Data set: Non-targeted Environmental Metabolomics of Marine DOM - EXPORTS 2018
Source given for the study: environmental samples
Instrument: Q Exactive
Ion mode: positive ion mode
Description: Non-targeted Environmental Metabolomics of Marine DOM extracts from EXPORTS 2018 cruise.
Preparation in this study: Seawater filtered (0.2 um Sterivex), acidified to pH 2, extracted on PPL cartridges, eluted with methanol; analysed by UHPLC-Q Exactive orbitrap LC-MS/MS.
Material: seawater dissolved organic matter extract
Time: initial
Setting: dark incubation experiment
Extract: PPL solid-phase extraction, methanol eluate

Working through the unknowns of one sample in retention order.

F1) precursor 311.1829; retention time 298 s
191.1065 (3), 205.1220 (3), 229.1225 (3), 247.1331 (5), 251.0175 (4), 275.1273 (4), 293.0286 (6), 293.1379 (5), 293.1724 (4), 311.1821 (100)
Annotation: Ion formula probably C15H28NaO5+. A better scan would help confirm this.

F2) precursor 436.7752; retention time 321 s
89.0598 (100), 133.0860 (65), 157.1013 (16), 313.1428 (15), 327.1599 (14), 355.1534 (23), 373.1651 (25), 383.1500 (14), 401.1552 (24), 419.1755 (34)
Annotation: By mass alone: 157.1013 C12H13+, 133.0860 C6H13O3+, 89.0598 C4H9O2+. Often a marker: 133.0860 (polyethylene glycol unit), 89.0598 (polyethylene glycol unit); isomers are possible.

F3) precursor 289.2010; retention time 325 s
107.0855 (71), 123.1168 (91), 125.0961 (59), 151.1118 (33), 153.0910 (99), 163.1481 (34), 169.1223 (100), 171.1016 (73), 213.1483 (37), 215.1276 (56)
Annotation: Likely formula C15H28O5 ([M+H]+, ion C15H29O5+).
Peak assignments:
  107.0855 C8H11+
  123.1168 C9H15+
  125.0961 C8H13O+
  151.1118 C10H15O+
  153.0910 C9H13O2+
  163.1481 C12H19+
  169.1223 C10H17O2+
  171.1016 C9H15O3+
  213.1483 C12H21O3+ loss of C3H8O2
  215.1276 C11H19O4+ loss of C4H10O
